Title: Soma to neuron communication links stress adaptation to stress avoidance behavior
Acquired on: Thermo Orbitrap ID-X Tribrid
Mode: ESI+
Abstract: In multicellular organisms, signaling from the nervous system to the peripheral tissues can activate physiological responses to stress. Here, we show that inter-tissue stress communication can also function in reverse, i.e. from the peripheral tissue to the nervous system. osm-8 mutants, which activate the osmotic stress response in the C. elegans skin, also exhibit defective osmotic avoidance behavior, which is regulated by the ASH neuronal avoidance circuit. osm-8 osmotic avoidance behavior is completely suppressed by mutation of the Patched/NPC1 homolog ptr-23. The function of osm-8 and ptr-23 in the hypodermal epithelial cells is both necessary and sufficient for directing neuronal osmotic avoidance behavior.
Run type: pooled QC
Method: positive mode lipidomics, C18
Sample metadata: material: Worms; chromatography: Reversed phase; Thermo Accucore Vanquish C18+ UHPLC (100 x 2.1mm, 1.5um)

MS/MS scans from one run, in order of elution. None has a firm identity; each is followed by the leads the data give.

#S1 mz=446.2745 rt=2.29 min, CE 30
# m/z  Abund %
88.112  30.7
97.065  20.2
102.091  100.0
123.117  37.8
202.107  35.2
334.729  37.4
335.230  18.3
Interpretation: Fragments with one fitting formula: 123.117 C9H15+, 102.091 C5H12NO+, 97.065 C6H9O+, 88.112 C5H14N+. The spectrum may be mixed.

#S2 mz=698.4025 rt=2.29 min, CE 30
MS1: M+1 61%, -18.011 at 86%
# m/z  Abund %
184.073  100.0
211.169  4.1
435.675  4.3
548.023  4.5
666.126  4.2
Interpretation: Tentative composition C36H61NO10P+. Estimated probability 0.55.
Peaks: 184.073: C5H15NO4P+; 211.169: C13H23O2+

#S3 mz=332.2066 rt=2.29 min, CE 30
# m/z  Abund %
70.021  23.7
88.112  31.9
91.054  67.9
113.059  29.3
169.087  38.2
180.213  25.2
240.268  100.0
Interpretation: Tentative composition C16H30NO6+. This scan alone may not settle the call. The spectrum may be mixed.

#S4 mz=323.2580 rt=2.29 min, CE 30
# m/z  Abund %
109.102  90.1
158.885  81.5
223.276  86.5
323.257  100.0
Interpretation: Tentative composition C20H35O3+. The spectrum may be mixed.

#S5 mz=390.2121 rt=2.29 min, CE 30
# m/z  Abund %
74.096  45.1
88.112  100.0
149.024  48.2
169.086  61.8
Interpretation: Tentative composition C18H32NO8+. This scan alone may not settle the call. Estimated probability 0.80. The spectrum may be mixed.
Peaks: 149.024: C8H5O3+; 169.086: C9H13O3+

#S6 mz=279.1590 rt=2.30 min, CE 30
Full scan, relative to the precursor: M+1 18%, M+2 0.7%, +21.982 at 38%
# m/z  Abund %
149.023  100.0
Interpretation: [M+H]+ of C16H22O4; a weak lead is Dibutyl phthalate, CCCCOC(=O)c1ccccc1C(=O)OCCCC or something close to it. Estimated probability 0.55.
Candidates for C16H22O4 [M+H]+, with the chance of each: Dibutyl phthalate, CCCCOC(=O)c1ccccc1C(=O)OCCCC, p=55%; Diisobutyl phthalate, CC(C)COC(=O)c1ccccc1C(=O)OCC(C)C, p=11%; none of these, p=34%
Peaks: 149.023: C8H5O3+

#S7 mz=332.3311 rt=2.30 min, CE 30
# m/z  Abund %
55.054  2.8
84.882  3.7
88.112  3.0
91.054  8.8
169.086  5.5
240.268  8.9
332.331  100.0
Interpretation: [M]+ of C23H42N; a weak lead is Benzyl-dimethyl-tetradecylammonium, CCCCCCCCCCCCCC[N+](C)(C)Cc1ccccc1 or something close to it. Estimated probability 0.61. The spectrum may be mixed.
Candidates, with the chance of each: Benzyl-dimethyl-tetradecylammonium, CCCCCCCCCCCCCC[N+](C)(C)Cc1ccccc1 as [M]+, p=61%; N-benzylhexadecan-1-amine, CCCCCCCCCCCCCCCCNCc1ccccc1 as [M+H]+, p=4%; Piptamine(antibiotic), CCCCCCCCCCCCCCCN(C)Cc1ccccc1 as [M+H]+, p=4%; none of these, p=31%
Peaks: 55.054: C4H7+; 88.112: C5H14N+; 91.054: C7H7+; 240.268: C16H34N+ (C7H8 lost); 332.331: C23H42N+ (precursor)

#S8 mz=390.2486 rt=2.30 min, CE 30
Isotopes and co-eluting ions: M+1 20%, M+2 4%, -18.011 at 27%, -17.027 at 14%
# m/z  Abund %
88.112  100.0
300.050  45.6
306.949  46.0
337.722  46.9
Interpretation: Tentative composition C19H36NO7+. This scan alone may not settle the call. Some main peaks are unassigned, so the spectrum may be mixed.

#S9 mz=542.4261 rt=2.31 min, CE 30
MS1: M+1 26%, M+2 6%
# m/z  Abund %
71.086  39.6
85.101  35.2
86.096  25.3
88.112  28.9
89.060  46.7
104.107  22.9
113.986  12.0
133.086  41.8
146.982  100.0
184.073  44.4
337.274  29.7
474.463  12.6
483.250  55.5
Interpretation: Fragments with one fitting formula: 104.107 C5H14NO+, 89.060 C4H9O2+, 88.112 C5H14N+, 86.096 C5H12N+, 85.101 C6H13+, 71.086 C5H11+.

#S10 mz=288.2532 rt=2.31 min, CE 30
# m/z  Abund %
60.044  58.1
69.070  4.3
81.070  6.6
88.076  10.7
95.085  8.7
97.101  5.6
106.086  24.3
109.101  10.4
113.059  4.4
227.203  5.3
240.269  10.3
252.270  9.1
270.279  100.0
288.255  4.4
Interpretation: Ion formula C16H34NO3+; adduct and structure open. The spectrum may be mixed.

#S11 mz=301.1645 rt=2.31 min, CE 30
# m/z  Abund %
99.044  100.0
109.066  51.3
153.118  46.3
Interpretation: Tentative composition C15H25O6+. Another ion of the same compound would help confirm this. Estimated probability 0.85. The spectrum may be mixed.
Peaks: 99.044: C5H7O2+

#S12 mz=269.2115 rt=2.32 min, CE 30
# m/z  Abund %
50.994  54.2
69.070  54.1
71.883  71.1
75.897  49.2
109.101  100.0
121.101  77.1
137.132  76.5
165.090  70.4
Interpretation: Ion formula C16H29O3+; adduct and structure open. This scan alone may not settle the call. Estimated probability 0.97. The spectrum may be mixed.
Peaks: 69.070: C5H9+; 109.101: C8H13+; 121.101: C9H13+; 137.132: C10H17+

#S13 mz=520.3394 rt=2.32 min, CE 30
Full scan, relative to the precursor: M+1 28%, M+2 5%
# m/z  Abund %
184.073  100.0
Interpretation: Probably LPC 18:2, C26H50NO7P, as [M+H]+. Estimated probability 0.84.
Peaks: 184.073: C5H15NO4P+

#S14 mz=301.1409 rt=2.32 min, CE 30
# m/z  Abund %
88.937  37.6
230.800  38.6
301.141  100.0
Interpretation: Ion formula C16H22NaO4+; adduct and structure open. Another ion of the same compound would help confirm this. The spectrum may be mixed.

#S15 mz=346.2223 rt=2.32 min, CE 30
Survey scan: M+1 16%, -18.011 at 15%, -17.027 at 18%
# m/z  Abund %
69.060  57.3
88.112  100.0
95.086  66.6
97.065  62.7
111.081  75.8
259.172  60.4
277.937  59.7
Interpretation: Tentative composition C17H32NO6+. Estimated probability 0.69.
Peaks: 88.112: C5H14N+; 95.086: C7H11+; 97.065: C6H9O+; 111.081: C7H11O+

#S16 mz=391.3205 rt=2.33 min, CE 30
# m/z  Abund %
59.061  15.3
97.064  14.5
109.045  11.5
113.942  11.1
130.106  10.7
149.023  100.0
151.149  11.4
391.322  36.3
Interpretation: Ion formula C25H43O3+; adduct and structure open. This scan alone may not settle the call. The spectrum may be mixed.

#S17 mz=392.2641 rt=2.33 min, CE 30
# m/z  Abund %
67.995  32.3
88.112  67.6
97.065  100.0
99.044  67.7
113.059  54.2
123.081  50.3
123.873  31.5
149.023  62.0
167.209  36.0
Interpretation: Tentative composition C19H38NO7+. Estimated probability 0.61. The spectrum may be mixed.
Peaks: 88.112: C5H14N+; 97.065: C6H9O+; 99.044: C5H7O2+; 113.059: C6H9O2+; 123.081: C8H11O+; 149.023: C8H5O3+

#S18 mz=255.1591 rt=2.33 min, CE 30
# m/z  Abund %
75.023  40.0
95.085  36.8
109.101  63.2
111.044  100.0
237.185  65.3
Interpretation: Tentative composition C14H23O4+. Estimated probability 0.64. The spectrum may be mixed.
Peaks: 95.085: C7H11+; 109.101: C8H13+; 111.044: C6H7O2+

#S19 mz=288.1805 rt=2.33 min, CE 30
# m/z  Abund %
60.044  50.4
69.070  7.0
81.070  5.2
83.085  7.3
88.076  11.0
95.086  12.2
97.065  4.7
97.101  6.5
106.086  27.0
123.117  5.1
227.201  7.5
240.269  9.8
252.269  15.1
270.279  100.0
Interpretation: Tentative composition C14H26NO5+. This scan alone may not settle the call. The spectrum may be mixed.

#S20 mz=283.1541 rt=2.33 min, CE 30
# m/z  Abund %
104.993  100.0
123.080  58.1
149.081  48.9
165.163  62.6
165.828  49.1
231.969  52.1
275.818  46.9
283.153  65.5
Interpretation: Ion formula C15H23O5+; adduct and structure open. This scan alone may not settle the call. Some main peaks are unassigned, so the spectrum may be mixed. The spectrum may be mixed.

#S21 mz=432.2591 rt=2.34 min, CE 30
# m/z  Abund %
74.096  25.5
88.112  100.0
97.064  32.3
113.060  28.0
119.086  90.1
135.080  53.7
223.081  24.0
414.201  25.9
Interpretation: Fragments with one fitting formula: 135.080 C9H11O+, 119.086 C9H11+, 113.060 C6H9O2+, 88.112 C5H14N+, 74.096 C4H12N+. The spectrum may be mixed.

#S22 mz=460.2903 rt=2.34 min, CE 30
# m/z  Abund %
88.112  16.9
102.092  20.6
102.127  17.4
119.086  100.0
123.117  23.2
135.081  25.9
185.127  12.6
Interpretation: Tentative formulas, best first: C23H42NO8+, score 0.90. Under C23H42NO8+: fragment formulas: 135.081 C9H11O+, 123.117 C9H15+, 119.086 C9H11+. The spectrum may be mixed.

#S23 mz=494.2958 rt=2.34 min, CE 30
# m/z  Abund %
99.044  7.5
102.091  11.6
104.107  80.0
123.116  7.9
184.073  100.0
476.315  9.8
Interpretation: Fragments with one fitting formula: 123.116 C9H15+, 104.107 C5H14NO+, 102.091 C5H12NO+, 99.044 C5H7O2+. The spectrum may be mixed.

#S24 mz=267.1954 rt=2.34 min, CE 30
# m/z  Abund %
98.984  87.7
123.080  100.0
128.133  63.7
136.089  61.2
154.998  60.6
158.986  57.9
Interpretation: Tentative composition C16H27O3+. This scan alone may not settle the call. The spectrum may be mixed.

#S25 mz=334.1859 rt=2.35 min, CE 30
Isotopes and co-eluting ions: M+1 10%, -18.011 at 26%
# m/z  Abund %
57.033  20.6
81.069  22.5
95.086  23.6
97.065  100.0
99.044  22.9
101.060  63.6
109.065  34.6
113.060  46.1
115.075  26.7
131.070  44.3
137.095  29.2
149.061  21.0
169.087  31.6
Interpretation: C15H28NO7+; most likely C15H24O7 as [M+NH4]+. No structure assigned. Estimated probability 0.86.
Peaks: 57.033: C3H5O+; 81.069: C6H9+; 95.086: C7H11+; 97.065: C6H9O+; 99.044: C5H7O2+; 101.060: C5H9O2+; 109.065: C7H9O+; 113.060: C6H9O2+; 115.075: C6H11O2+; 131.070: C6H11O3+; 137.095: C9H13O+

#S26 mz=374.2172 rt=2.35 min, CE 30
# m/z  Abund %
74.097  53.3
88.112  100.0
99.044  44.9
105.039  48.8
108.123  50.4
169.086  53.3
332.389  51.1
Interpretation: Tentative composition C18H32NO7+. This scan alone may not settle the call. Estimated probability 0.74. The spectrum may be mixed.
Peaks: 74.097: C4H12N+; 88.112: C5H14N+; 99.044: C5H7O2+; 169.086: C9H13O3+

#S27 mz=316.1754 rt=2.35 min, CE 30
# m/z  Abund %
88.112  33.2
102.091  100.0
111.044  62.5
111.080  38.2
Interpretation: Tentative composition C15H26NO6+. Estimated probability 0.69. The spectrum may be mixed.
Peaks: 88.112: C5H14N+; 102.091: C5H12NO+; 111.044: C6H7O2+; 111.080: C7H11O+

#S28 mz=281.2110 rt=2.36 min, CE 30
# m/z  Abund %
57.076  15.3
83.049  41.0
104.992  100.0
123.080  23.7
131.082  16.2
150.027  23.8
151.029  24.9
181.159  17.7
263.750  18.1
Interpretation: Fragments with one fitting formula: 123.080 C8H11O+, 83.049 C5H7O+. The spectrum may be mixed.

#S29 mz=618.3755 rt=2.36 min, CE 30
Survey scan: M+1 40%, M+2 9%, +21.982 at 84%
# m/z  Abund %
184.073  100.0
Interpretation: Tentative composition C31H57NO9P+.
Peaks: 184.073: C5H15NO4P+
